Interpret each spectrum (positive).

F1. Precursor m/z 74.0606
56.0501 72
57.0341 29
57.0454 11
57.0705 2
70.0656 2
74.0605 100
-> Tentative composition C3H8NO+. Estimated probability 0.89. Retention time: 1515 s.
Ranked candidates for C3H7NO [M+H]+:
  2-aminoprop-2-en-1-ol, C=C(N)CO (15%)
  N-Methylacetamide, CNC(C)=O (11%)
  Propanamide, CCC(N)=O (9%)
  3-aminoprop-2-en-1-ol, NC=CCO (8%)
  Aminoacetone, CC(=O)CN (7%)
  none of these (50%)
Assigned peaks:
  56.0501 C3H6N+ (loss of H2O)
  57.0341 C3H5O+ (loss of NH3)
  74.0605 C3H8NO+ precursor

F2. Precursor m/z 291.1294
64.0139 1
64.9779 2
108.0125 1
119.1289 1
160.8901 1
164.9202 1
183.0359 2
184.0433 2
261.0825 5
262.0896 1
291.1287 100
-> Tentatively Ethyltriphenylphosphonium, CC[P+](c1ccccc1)(c1ccccc1)c1ccccc1 or a related isomer (C20H20P, [M]+). Likely class: Benzene and substituted derivatives. Estimated probability 0.61. Retention time: 1516 s.
Ranked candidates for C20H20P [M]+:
  Ethyltriphenylphosphonium, CC[P+](c1ccccc1)(c1ccccc1)c1ccccc1 (32%)
  none of these (68%)
Assigned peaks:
  108.0125 C6H5P+•
  183.0359 C12H8P+
  184.0433 C12H9P+•
  261.0825 C18H14P+ (loss of C2H6)
  291.1287 C20H20P+ precursor

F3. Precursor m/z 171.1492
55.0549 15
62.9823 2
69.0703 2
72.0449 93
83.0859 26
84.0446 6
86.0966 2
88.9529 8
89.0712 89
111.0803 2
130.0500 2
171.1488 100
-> [M+H]+ of C9H18N2O; best candidate, uncertain: 3-Cyclohexyl-1,1-dimethylurea, CN(C)C(=O)NC1CCCCC1. Estimated probability 0.56. Retention time: 1517 s.
Ranked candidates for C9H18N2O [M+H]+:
  3-Cyclohexyl-1,1-dimethylurea, CN(C)C(=O)NC1CCCCC1 (56%)
  none of these (44%)
Assigned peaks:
  55.0549 C4H7+
  72.0449 C3H6NO+ (loss of C6H13N)
  83.0859 C6H11+ (loss of C3H8N2O)
  84.0446 C4H6NO+ (loss of C5H13N)
  89.0712 C3H9N2O+ (loss of C6H10)
  171.1488 C9H19N2O+ precursor

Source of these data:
Acquired on: Q Exactive Plus
Method: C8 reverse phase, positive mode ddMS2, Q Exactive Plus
Run type: blank
Study: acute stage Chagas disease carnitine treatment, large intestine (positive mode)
